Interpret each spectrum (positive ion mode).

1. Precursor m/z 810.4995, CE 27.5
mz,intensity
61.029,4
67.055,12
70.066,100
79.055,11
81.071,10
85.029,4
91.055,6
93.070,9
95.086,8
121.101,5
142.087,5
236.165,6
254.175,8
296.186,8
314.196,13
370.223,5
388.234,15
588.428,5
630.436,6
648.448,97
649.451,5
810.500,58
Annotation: Ion formula probably C43H72NO13+.
Fragment ions: 810.500: C43H72NO13+ precursor; 648.448: C37H62NO8+; 588.428: C35H58NO6+; 388.234: C19H34NO7+; 370.223: C19H32NO6+; 296.186: C16H26NO4+; 254.175: C14H24NO3+; 236.165: C14H22NO2+; 142.087: C7H12NO2+; 121.101: C9H13+; 95.086: C7H11+; 93.070: C7H9+; 91.055: C7H7+; 85.029: C4H5O2+; 81.071: C6H9+; 79.055: C6H7+; 70.066: C4H8N+; 67.055: C5H7+; 61.029: C2H5O2+

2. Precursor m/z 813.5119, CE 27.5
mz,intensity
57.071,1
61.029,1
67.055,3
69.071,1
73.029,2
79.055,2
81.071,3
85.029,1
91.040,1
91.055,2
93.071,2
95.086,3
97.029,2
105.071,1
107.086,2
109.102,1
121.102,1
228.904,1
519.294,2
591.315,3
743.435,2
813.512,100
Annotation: Ion formula probably C45H74NaO11+.
Fragment ions: 813.512: C45H74NaO11+ precursor; 743.435: C40H64NaO11+ (loss of C5H10); 591.315: C30H48NaO10+; 519.294: C27H44NaO8+; 121.102: C9H13+; 109.102: C8H13+; 107.086: C8H11+; 105.071: C8H9+; 97.029: C5H5O2+; 95.086: C7H11+; 93.071: C7H9+; 91.055: C7H7+; 91.040: C3H7O3+; 85.029: C4H5O2+; 81.071: C6H9+; 79.055: C6H7+; 73.029: C3H5O2+; 69.071: C5H9+; 67.055: C5H7+; 61.029: C2H5O2+; 57.071: C4H9+

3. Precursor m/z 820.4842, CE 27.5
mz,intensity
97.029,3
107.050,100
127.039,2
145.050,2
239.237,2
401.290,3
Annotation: Ion formula probably C44H70NO13+.
Fragment ions: 107.050: C7H7O+

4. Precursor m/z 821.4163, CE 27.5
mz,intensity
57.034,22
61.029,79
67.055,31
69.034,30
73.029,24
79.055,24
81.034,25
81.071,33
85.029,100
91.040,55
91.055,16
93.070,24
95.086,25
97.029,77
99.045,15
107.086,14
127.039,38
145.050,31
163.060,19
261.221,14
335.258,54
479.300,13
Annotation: Ion formula probably C39H65O18+.
Fragment ions: 335.258: C21H35O3+; 261.221: C18H29O+; 163.060: C6H11O5+; 145.050: C6H9O4+; 127.039: C6H7O3+; 107.086: C8H11+; 99.045: C5H7O2+; 97.029: C5H5O2+; 95.086: C7H11+; 93.070: C7H9+; 91.055: C7H7+; 91.040: C3H7O3+; 85.029: C4H5O2+; 81.071: C6H9+; 81.034: C5H5O+; 79.055: C6H7+; 73.029: C3H5O2+; 69.034: C4H5O+; 67.055: C5H7+; 61.029: C2H5O2+; 57.034: C3H5O+

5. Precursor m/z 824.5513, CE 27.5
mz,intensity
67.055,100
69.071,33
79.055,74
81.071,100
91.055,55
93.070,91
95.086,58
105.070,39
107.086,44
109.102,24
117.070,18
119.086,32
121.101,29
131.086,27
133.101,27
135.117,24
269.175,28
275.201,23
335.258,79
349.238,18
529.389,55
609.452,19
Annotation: Low-mass fragments fit 135.117 C10H15+, 133.101 C10H13+, 131.086 C10H11+, 121.101 C9H13+, 119.086 C9H11+, 117.070 C9H9+, 109.102 C8H13+, 107.086 C8H11+, 105.070 C8H9+, 95.086 C7H11+, 93.070 C7H9+, 91.055 C7H7+, 81.071 C6H9+, 79.055 C6H7+.

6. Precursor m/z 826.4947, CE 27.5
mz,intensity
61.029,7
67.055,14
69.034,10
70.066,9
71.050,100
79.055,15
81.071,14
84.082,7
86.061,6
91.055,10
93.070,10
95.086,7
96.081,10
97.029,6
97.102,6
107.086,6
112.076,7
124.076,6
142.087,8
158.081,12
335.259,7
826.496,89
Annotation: Low-mass fragments fit 158.081 C7H12NO3+, 142.087 C7H12NO2+, 124.076 C7H10NO+, 112.076 C6H10NO+, 107.086 C8H11+, 97.102 C7H13+, 97.029 C5H5O2+, 96.081 C6H10N+, 95.086 C7H11+, 93.070 C7H9+, 91.055 C7H7+, 86.061 C4H8NO+, 84.082 C5H10N+, 81.071 C6H9+, 79.055 C6H7+.

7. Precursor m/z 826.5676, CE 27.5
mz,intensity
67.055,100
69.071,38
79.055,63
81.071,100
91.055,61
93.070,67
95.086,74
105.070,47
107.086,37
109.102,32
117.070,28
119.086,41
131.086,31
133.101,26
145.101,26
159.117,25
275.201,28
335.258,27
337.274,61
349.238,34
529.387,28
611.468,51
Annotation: Low-mass fragments fit 159.117 C12H15+, 145.101 C11H13+, 133.101 C10H13+, 131.086 C10H11+, 119.086 C9H11+, 117.070 C9H9+, 109.102 C8H13+, 107.086 C8H11+, 105.070 C8H9+, 95.086 C7H11+, 93.070 C7H9+, 91.055 C7H7+, 81.071 C6H9+, 79.055 C6H7+.

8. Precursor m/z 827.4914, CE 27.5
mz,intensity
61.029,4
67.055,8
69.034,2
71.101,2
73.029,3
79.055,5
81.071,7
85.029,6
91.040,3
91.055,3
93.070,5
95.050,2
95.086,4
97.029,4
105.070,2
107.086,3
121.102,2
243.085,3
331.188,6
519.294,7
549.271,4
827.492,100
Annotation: Ion C45H72NaO12+, likely [M+Na]+ of C45H72O12; structure open.
Fragment ions: 827.492: C45H72NaO12+ precursor; 549.271: C29H41O10+; 519.294: C27H44NaO8+; 243.085: C9H16NaO6+; 121.102: C9H13+; 107.086: C8H11+; 105.070: C8H9+; 97.029: C5H5O2+; 95.086: C7H11+; 95.050: C6H7O+; 93.070: C7H9+; 91.055: C7H7+; 91.040: C3H7O3+; 85.029: C4H5O2+; 81.071: C6H9+; 79.055: C6H7+; 73.029: C3H5O2+; 69.034: C4H5O+; 67.055: C5H7+; 61.029: C2H5O2+

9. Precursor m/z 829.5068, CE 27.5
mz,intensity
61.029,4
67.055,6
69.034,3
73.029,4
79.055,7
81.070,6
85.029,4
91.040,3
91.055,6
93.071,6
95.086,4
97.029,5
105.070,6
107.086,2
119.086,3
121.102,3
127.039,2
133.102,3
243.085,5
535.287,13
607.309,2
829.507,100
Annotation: Low-mass fragments fit 133.102 C10H13+, 127.039 C6H7O3+, 121.102 C9H13+, 119.086 C9H11+, 107.086 C8H11+, 105.070 C8H9+, 97.029 C5H5O2+, 95.086 C7H11+, 93.071 C7H9+, 91.055 C7H7+, 91.040 C3H7O3+, 85.029 C4H5O2+, 81.070 C6H9+, 73.029 C3H5O2+.

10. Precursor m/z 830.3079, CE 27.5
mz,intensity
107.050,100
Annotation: Ion formula probably C37H52NO20+.
Fragment ions: 107.050: C7H7O+

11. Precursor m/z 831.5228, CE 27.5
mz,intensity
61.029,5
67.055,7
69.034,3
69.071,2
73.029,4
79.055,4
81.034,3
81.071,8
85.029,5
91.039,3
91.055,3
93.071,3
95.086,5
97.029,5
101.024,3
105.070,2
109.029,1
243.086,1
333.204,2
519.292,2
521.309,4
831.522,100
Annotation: Low-mass fragments fit 109.029 C6H5O2+, 105.070 C8H9+, 101.024 C4H5O3+, 97.029 C5H5O2+, 95.086 C7H11+, 93.071 C7H9+, 91.055 C7H7+, 91.039 C3H7O3+, 85.029 C4H5O2+, 81.071 C6H9+, 81.034 C5H5O+.

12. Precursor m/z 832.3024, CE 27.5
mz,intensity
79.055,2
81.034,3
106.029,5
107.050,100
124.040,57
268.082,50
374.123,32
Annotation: Low-mass fragments fit 124.040 C6H6NO2+, 107.050 C7H7O+.

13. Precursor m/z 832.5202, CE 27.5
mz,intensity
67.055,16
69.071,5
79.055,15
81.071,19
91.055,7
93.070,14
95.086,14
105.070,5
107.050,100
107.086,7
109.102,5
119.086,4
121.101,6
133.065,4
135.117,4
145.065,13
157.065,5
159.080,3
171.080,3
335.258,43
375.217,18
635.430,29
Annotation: Ion formula probably C46H74NO12+.
Fragment ions: 375.217: C22H31O5+; 335.258: C21H35O3+; 157.065: C11H9O+; 145.065: C10H9O+; 133.065: C9H9O+; 121.101: C9H13+; 119.086: C9H11+; 109.102: C8H13+; 107.086: C8H11+; 107.050: C7H7O+; 105.070: C8H9+; 95.086: C7H11+; 93.070: C7H9+; 91.055: C7H7+; 81.071: C6H9+; 79.055: C6H7+; 69.071: C5H9+; 67.055: C5H7+

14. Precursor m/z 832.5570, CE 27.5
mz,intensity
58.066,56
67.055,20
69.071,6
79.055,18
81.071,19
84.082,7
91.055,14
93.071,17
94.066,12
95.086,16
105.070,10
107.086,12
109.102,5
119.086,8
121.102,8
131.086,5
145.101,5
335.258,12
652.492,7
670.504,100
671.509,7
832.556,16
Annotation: Neutral losses: C6H10O5 to 670.504. Low-mass fragments fit 131.086 C10H11+, 121.102 C9H13+, 119.086 C9H11+, 109.102 C8H13+, 107.086 C8H11+, 105.070 C8H9+, 95.086 C7H11+, 94.066 C6H8N+, 93.071 C7H9+, 91.055 C7H7+, 84.082 C5H10N+, 81.071 C6H9+, 79.055 C6H7+.

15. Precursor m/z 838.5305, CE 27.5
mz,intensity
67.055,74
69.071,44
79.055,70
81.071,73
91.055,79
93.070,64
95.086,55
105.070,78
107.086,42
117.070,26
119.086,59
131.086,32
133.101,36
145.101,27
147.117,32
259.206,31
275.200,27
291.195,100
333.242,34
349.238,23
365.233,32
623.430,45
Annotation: Ion formula probably C45H76NO13+.
Fragment ions: 365.233: C21H33O5+; 349.238: C21H33O4+; 333.242: C21H33O3+; 259.206: C18H27O+; 147.117: C11H15+; 145.101: C11H13+; 133.101: C10H13+; 131.086: C10H11+; 119.086: C9H11+; 117.070: C9H9+; 107.086: C8H11+; 105.070: C8H9+; 95.086: C7H11+; 93.070: C7H9+; 91.055: C7H7+; 81.071: C6H9+; 79.055: C6H7+; 69.071: C5H9+; 67.055: C5H7+

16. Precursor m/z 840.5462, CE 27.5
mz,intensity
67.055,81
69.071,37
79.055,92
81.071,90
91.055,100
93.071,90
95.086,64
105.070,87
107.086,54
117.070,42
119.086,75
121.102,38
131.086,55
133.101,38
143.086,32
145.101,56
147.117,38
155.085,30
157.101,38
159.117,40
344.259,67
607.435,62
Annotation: Low-mass fragments fit 159.117 C12H15+, 157.101 C12H13+, 147.117 C11H15+, 145.101 C11H13+, 143.086 C11H11+, 133.101 C10H13+, 131.086 C10H11+, 121.102 C9H13+, 119.086 C9H11+, 117.070 C9H9+, 107.086 C8H11+, 105.070 C8H9+, 95.086 C7H11+, 93.071 C7H9+, 91.055 C7H7+, 81.071 C6H9+, 79.055 C6H7+.

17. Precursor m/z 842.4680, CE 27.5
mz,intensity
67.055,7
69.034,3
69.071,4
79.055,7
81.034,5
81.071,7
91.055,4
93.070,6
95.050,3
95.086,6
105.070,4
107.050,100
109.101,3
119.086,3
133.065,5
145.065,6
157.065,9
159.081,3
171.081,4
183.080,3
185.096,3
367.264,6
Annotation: Low-mass fragments fit 157.065 C11H9O+, 145.065 C10H9O+, 107.050 C7H7O+, 95.086 C7H11+, 93.070 C7H9+, 81.071 C6H9+, 79.055 C6H7+.

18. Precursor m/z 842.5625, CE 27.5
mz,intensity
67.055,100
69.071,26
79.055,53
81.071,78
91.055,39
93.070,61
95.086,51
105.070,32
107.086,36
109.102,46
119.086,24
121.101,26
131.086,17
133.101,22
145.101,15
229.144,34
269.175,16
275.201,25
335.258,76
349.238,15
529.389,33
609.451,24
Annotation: Low-mass fragments fit 133.101 C10H13+, 131.086 C10H11+, 121.101 C9H13+, 119.086 C9H11+, 109.102 C8H13+, 107.086 C8H11+, 105.070 C8H9+, 95.086 C7H11+, 93.070 C7H9+, 91.055 C7H7+, 81.071 C6H9+, 79.055 C6H7+.

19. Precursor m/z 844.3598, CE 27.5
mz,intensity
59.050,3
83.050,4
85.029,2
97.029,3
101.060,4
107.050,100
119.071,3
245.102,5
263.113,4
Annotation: Ion formula probably C39H58NO19+.
Fragment ions: 245.102: C11H17O6+; 107.050: C7H7O+; 101.060: C5H9O2+

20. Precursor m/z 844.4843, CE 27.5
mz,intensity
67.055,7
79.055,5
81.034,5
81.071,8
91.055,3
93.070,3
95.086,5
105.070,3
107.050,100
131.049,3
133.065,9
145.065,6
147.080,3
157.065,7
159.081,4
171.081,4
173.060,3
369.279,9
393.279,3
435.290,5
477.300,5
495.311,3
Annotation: Low-mass fragments fit 157.065 C11H9O+, 145.065 C10H9O+, 107.050 C7H7O+, 81.071 C6H9+, 81.034 C5H5O+, 79.055 C6H7+.

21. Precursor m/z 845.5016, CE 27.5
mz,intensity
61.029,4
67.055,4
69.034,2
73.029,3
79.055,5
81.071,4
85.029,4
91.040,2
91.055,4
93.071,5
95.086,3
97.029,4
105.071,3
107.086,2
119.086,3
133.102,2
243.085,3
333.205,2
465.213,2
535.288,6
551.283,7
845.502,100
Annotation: Low-mass fragments fit 133.102 C10H13+, 119.086 C9H11+, 107.086 C8H11+, 105.071 C8H9+, 97.029 C5H5O2+, 95.086 C7H11+, 93.071 C7H9+, 91.055 C7H7+, 91.040 C3H7O3+, 85.029 C4H5O2+, 81.071 C6H9+, 79.055 C6H7+.

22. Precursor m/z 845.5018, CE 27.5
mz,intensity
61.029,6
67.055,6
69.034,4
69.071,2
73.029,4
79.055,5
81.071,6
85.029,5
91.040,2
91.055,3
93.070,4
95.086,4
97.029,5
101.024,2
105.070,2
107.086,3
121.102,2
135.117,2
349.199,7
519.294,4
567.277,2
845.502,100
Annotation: Low-mass fragments fit 135.117 C10H15+, 121.102 C9H13+, 107.086 C8H11+, 105.070 C8H9+, 101.024 C4H5O3+, 97.029 C5H5O2+, 95.086 C7H11+, 93.070 C7H9+, 91.055 C7H7+, 91.040 C3H7O3+, 85.029 C4H5O2+, 81.071 C6H9+, 79.055 C6H7+.

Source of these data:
Organism listed for the study: Bletilla striata
MS platform: Q Exactive
Project: Reference metabolome of Bletilla striata, several tissues, redundant spectra removed
